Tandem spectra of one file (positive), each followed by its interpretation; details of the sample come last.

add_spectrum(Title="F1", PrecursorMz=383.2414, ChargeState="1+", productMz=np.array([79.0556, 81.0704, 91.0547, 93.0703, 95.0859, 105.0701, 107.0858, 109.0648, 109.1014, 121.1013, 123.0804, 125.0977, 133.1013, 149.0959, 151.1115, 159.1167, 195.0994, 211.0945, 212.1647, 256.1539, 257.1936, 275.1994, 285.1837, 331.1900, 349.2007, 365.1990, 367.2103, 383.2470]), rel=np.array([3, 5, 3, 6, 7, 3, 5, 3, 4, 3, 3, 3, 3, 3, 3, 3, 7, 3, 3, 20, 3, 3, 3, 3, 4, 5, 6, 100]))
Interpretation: Small ions: 159.1167 C12H15+, 151.1115 C10H15O+, 149.0959 C10H13O+, 123.0804 C8H11O+, 109.1014 C8H13+, 109.0648 C7H9O+, 107.0858 C8H11+, 105.0701 C8H9+, 95.0859 C7H11+, 93.0703 C7H9+, 91.0547 C7H7+, 81.0704 C6H9+. Elutes at 3.6 min.

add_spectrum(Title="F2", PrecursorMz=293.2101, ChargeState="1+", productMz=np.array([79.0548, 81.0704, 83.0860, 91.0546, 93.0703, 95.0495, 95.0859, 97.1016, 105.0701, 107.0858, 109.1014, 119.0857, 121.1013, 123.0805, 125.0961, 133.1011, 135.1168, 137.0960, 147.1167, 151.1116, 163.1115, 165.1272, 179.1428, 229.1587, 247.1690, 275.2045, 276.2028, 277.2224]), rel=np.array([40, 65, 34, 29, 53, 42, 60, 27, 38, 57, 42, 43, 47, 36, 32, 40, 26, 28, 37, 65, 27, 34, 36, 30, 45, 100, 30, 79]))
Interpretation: Mass differences fit C2H6O to 247.1690. Small ions: 165.1272 C11H17O+, 151.1116 C10H15O+, 147.1167 C11H15+, 137.0960 C9H13O+, 125.0961 C8H13O+, 123.0805 C8H11O+, 119.0857 C9H11+, 109.1014 C8H13+, 107.0858 C8H11+, 105.0701 C8H9+, 97.1016 C7H13+, 95.0859 C7H11+, 95.0495 C6H7O+, 93.0703 C7H9+, 91.0546 C7H7+, 83.0860 C6H11+, 81.0704 C6H9+, 79.0548 C6H7+. Elutes at 3.6 min.

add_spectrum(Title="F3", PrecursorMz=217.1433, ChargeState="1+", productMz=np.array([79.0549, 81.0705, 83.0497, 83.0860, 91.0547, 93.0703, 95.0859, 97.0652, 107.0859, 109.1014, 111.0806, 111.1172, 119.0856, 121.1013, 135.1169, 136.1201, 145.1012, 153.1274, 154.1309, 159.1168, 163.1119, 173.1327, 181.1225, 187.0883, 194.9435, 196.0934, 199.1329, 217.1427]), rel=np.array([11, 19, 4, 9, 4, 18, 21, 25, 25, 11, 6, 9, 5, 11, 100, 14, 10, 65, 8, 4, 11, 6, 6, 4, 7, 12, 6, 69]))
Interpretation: Likely Undecanedioic acid, O=C(O)CCCCCCCCCC(=O)O (C11H20O4, [M+H]+). Elutes at 3.6 min.
Peak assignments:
79.0549 C6H7+
81.0705 C6H9+
83.0497 C5H7O+
83.0860 C6H11+
91.0547 C7H7+
93.0703 C7H9+
95.0859 C7H11+
97.0652 C6H9O+
107.0859 C8H11+
109.1014 C8H13+
111.0806 C7H11O+
111.1172 C8H15+
119.0856 C9H11+
145.1012 C11H13+
153.1274 C10H17O+
163.1119 C11H15O+
181.1225 C11H17O2+
199.1329 C11H19O3+
217.1427 C11H21O4+ (precursor)
Possible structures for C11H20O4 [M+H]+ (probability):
Undecanedioic acid, O=C(O)CCCCCCCCCC(=O)O (0.75)
something else (0.25)

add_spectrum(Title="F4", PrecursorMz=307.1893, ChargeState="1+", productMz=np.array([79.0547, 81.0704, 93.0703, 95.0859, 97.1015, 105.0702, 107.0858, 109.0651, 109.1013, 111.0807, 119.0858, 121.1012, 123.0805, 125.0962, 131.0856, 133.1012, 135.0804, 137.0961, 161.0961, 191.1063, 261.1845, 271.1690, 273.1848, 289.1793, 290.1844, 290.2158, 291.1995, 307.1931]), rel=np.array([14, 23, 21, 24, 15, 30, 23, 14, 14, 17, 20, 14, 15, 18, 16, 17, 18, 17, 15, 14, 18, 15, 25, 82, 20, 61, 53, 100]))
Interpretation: Mass differences fit H2O to 289.1793, 2 H2O to 271.1690, CH2O2 to 261.1845. Small ions: 137.0961 C9H13O+, 135.0804 C9H11O+, 131.0856 C10H11+, 125.0962 C8H13O+, 123.0805 C8H11O+, 119.0858 C9H11+, 111.0807 C7H11O+, 109.1013 C8H13+, 109.0651 C7H9O+, 107.0858 C8H11+, 105.0702 C8H9+, 97.1015 C7H13+, 95.0859 C7H11+, 93.0703 C7H9+, 81.0704 C6H9+, 79.0547 C6H7+. Elutes at 3.6 min.

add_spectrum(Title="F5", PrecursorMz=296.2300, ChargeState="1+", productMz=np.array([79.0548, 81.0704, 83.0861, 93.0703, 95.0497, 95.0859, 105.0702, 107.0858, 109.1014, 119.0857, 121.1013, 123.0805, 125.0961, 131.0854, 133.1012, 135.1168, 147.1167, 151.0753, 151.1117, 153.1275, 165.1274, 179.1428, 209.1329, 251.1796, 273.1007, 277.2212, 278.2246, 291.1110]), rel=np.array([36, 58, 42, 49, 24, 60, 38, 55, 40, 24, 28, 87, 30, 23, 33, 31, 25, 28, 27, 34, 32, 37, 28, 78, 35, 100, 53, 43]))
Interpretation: The ion is C18H31O3+. The selected precursor is its M+1 isotope peak. Elutes at 3.6 min.

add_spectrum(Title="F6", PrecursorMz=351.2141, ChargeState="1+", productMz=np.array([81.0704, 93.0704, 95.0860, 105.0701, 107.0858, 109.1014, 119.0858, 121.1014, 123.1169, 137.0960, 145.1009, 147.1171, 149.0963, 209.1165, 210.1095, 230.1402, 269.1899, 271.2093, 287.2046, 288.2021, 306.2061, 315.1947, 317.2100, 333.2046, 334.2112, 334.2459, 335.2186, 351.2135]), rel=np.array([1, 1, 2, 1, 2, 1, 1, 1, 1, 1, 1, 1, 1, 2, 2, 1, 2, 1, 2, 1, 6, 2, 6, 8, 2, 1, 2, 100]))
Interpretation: Best ion formula, uncertain: C18H32NaO5+. Elutes at 3.6 min.
Peak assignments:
81.0704 C6H9+
93.0704 C7H9+
95.0860 C7H11+
105.0701 C8H9+
107.0858 C8H11+
109.1014 C8H13+
119.0858 C9H11+
123.1169 C9H15+
137.0960 C9H13O+
145.1009 C11H13+
147.1171 C11H15+
149.0963 C10H13O+
333.2046 C18H30NaO4+
351.2135 C18H32NaO5+ (precursor)

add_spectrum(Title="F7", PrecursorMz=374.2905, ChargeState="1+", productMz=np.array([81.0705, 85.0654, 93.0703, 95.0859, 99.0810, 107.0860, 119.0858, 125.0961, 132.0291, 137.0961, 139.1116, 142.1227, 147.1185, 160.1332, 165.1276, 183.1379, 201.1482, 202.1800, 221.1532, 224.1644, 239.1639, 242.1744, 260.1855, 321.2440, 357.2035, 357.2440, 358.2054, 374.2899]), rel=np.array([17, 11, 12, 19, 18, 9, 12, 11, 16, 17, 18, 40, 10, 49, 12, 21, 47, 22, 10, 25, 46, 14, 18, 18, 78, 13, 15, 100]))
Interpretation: Small ions: 165.1276 C11H17O+, 160.1332 C8H18NO2+, 142.1227 C8H16NO+, 139.1116 C9H15O+, 137.0961 C9H13O+, 125.0961 C8H13O+, 119.0858 C9H11+, 107.0860 C8H11+, 99.0810 C6H11O+, 95.0859 C7H11+, 93.0703 C7H9+, 85.0654 C5H9O+, 81.0705 C6H9+. Elutes at 3.6 min.

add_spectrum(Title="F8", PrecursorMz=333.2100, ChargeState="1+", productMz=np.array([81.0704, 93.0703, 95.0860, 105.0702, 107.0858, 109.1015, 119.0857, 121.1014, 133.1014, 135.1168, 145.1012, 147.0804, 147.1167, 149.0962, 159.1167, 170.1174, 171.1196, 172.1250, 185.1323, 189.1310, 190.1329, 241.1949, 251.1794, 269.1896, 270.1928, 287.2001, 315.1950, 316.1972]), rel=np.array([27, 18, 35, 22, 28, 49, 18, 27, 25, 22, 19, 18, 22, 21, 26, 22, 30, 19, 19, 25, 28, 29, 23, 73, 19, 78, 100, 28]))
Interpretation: Small ions: 159.1167 C12H15+, 147.1167 C11H15+, 145.1012 C11H13+, 119.0857 C9H11+, 109.1015 C8H13+, 107.0858 C8H11+, 105.0702 C8H9+, 95.0860 C7H11+, 93.0703 C7H9+, 81.0704 C6H9+. Elutes at 3.6 min.

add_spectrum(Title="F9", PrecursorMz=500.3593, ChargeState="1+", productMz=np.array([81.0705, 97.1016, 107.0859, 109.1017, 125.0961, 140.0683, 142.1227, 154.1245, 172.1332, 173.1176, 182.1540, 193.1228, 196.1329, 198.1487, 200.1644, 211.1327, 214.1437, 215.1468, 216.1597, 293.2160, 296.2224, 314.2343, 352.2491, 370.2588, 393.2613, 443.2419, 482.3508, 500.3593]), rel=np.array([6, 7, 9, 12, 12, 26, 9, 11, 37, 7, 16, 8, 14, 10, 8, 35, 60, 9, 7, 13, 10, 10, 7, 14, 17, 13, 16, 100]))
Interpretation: Best ion formula, uncertain: C27H50NO7+. Elutes at 3.6 min.
Peak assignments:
81.0705 C6H9+
97.1016 C7H13+
107.0859 C8H11+
109.1017 C8H13+
125.0961 C8H13O+
142.1227 C8H16NO+
172.1332 C9H18NO2+
173.1176 C9H17O3+
182.1540 C11H20NO+
193.1228 C12H17O2+
196.1329 C11H18NO2+
198.1487 C11H20NO2+
200.1644 C11H22NO2+
211.1327 C12H19O3+
214.1437 C11H20NO3+
216.1597 C11H22NO3+
296.2224 C17H30NO3+
352.2491 C20H34NO4+
370.2588 C20H36NO5+
500.3593 C27H50NO7+ (precursor)

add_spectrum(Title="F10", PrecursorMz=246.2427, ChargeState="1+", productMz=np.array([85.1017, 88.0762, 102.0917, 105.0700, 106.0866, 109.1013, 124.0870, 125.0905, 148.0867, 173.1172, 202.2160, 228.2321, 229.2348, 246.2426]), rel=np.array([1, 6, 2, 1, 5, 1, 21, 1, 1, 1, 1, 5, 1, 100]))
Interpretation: The ion is C14H32NO2+. Elutes at 3.6 min.

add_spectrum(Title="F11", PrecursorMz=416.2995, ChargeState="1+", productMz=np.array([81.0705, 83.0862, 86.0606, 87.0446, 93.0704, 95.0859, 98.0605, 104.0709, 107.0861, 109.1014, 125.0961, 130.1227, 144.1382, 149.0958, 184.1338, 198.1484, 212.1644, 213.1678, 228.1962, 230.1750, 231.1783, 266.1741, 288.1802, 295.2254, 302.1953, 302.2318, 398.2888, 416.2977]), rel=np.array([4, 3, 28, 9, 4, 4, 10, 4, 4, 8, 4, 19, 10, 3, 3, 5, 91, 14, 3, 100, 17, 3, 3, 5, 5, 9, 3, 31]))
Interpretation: Formula candidates: C22H42NO6+ (score 0.85, explains 78%). Top candidate: [M+H]+ of C22H41NO6. Assuming C22H42NO6+: main product ions: 230.1750 C12H24NO3+, 212.1644 C12H22NO2+, 198.1484 C11H20NO2+, 144.1382 C8H18NO+, 130.1227 C7H16NO+, 125.0961 C8H13O+, 109.1014 C8H13+, 104.0709 C4H10NO2+, 98.0605 C5H8NO+, 93.0704 C7H9+, 87.0446 C4H7O2+, 86.0606 C4H8NO+, 81.0705 C6H9+. Elutes at 3.6 min.

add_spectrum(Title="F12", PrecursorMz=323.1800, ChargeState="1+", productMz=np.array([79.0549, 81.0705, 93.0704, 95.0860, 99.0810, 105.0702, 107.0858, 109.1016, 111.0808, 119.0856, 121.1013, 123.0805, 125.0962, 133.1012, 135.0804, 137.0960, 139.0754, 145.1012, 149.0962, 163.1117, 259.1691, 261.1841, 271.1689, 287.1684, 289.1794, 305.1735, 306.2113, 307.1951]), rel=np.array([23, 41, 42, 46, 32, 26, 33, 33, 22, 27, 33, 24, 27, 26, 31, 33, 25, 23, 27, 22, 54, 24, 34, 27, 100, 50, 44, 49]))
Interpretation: Small ions: 163.1117 C11H15O+, 149.0962 C10H13O+, 145.1012 C11H13+, 137.0960 C9H13O+, 135.0804 C9H11O+, 125.0962 C8H13O+, 123.0805 C8H11O+, 119.0856 C9H11+, 111.0808 C7H11O+, 109.1016 C8H13+, 107.0858 C8H11+, 105.0702 C8H9+, 99.0810 C6H11O+, 95.0860 C7H11+, 93.0704 C7H9+, 81.0705 C6H9+. Elutes at 3.7 min.

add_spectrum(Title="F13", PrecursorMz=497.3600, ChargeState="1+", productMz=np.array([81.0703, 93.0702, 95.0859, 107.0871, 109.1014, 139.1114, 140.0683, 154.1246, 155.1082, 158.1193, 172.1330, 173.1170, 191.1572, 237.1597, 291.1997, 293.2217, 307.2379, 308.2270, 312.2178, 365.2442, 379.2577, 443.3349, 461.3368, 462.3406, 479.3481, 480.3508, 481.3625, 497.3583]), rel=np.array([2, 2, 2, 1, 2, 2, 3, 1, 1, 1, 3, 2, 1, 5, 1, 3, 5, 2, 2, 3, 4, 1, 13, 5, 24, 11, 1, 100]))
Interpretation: Best ion formula, uncertain: C27H49N2O6+. A better scan would help confirm this. Elutes at 3.7 min.
Peak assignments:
81.0703 C6H9+
93.0702 C7H9+
95.0859 C7H11+
109.1014 C8H13+
139.1114 C9H15O+
172.1330 C9H18NO2+
173.1170 C9H17O3+
237.1597 C13H21N2O2+
293.2217 C17H29N2O2+
307.2379 C18H31N2O2+
312.2178 C17H30NO4+
365.2442 C20H33N2O4+
461.3368 C27H45N2O4+
479.3481 C27H47N2O5+
497.3583 C27H49N2O6+ (precursor)

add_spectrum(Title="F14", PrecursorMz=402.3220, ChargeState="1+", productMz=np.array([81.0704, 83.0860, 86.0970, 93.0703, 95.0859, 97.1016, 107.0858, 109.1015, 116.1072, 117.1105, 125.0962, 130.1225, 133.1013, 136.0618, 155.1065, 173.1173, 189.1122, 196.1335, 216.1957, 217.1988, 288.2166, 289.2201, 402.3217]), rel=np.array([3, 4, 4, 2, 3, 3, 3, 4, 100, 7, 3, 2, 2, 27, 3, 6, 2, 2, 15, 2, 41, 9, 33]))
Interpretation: Small ions: 173.1173 C9H17O3+, 136.0618 C5H6N5+, 116.1072 C6H14NO+. Formula candidates: C22H44NO5+ (score 0.49, explains 78%). Elutes at 3.7 min.

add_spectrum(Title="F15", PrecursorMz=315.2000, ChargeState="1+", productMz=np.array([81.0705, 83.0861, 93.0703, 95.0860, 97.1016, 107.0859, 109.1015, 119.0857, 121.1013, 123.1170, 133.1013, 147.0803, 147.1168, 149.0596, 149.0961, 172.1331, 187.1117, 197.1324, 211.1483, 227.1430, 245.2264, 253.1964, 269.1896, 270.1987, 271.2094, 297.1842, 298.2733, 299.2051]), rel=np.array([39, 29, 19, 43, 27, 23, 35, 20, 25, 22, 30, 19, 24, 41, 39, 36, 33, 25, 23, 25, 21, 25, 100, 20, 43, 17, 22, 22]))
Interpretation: Small ions: 172.1331 C9H18NO2+, 123.1170 C9H15+, 109.1015 C8H13+, 107.0859 C8H11+, 97.1016 C7H13+, 95.0860 C7H11+, 93.0703 C7H9+, 83.0861 C6H11+, 81.0705 C6H9+. Elutes at 3.7 min.

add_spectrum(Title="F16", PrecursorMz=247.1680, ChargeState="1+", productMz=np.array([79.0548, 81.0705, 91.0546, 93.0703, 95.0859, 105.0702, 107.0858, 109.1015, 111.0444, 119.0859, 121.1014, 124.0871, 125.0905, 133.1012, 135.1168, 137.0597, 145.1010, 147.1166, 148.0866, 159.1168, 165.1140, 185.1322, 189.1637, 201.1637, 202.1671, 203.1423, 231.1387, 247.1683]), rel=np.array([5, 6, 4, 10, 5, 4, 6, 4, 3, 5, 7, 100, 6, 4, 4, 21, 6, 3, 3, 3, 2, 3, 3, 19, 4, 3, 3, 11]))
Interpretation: Possibly a dimer of the ion at 124.0871. Mass differences fit CH2O2 to 201.1637. Small ions: 145.1010 C11H13+, 124.0871 C6H10N3+, 107.0858 C8H11+, 93.0703 C7H9+, 81.0705 C6H9+. Elutes at 3.7 min.

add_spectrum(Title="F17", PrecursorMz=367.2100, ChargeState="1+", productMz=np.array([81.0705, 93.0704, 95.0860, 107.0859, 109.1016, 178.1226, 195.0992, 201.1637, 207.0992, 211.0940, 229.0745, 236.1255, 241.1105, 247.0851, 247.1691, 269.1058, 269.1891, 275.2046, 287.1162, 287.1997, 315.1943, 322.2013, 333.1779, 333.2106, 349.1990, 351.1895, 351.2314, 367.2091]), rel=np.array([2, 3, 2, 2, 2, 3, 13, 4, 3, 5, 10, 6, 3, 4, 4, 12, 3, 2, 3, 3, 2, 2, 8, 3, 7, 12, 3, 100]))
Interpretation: Mass differences fit H2O to 349.1990. Small ions: 109.1016 C8H13+, 107.0859 C8H11+, 95.0860 C7H11+, 93.0704 C7H9+, 81.0705 C6H9+. Elutes at 3.7 min.

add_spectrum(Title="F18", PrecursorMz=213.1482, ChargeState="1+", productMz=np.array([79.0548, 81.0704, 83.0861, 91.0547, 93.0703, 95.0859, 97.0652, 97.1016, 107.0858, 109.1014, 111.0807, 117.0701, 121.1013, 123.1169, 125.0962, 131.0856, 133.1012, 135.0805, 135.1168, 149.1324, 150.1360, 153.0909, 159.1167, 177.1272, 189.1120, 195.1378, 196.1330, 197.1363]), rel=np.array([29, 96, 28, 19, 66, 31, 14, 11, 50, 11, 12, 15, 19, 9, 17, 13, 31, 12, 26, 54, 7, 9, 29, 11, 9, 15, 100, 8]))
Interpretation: The ion is C12H21O3+. Elutes at 3.7 min.
Peak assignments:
79.0548 C6H7+
81.0704 C6H9+
83.0861 C6H11+
91.0547 C7H7+
93.0703 C7H9+
95.0859 C7H11+
97.0652 C6H9O+
97.1016 C7H13+
107.0858 C8H11+
109.1014 C8H13+
111.0807 C7H11O+
117.0701 C9H9+
123.1169 C9H15+
125.0962 C8H13O+
131.0856 C10H11+
135.0805 C9H11O+
149.1324 C11H17+
153.0909 C9H13O2+
159.1167 C12H15+
177.1272 C12H17O+
195.1378 C12H19O2+
Possible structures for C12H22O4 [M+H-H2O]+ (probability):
Dodecanedioic acid, O=C(O)CCCCCCCCCCC(=O)O (0.13)
something else (0.87)

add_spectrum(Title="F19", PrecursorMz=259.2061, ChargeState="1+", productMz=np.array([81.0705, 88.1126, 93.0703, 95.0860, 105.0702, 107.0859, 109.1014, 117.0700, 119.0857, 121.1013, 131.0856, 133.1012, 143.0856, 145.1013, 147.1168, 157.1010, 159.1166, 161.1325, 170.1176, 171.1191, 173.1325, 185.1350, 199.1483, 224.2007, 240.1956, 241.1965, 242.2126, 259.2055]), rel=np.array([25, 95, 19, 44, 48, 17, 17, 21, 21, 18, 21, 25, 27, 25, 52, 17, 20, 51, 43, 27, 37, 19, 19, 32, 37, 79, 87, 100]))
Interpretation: The ion is C18H27O+. Elutes at 3.8 min.
Peak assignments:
81.0705 C6H9+
93.0703 C7H9+
95.0860 C7H11+
105.0702 C8H9+
107.0859 C8H11+
109.1014 C8H13+
117.0700 C9H9+
119.0857 C9H11+
131.0856 C10H11+
143.0856 C11H11+
145.1013 C11H13+
147.1168 C11H15+
157.1010 C12H13+
159.1166 C12H15+
161.1325 C12H17+
173.1325 C13H17+
199.1483 C15H19+
259.2055 C18H27O+ (precursor)

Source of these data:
Organism listed for the study: Homo sapiens
Mass spectrometer: Q Exactive
Preparation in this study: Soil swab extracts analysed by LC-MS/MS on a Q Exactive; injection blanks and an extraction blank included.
Material: soil beneath corpse left hip
Time: 16 days since placement
Health: post rupture
Treatment: corpse decomposition
Setting: pine forest
Title: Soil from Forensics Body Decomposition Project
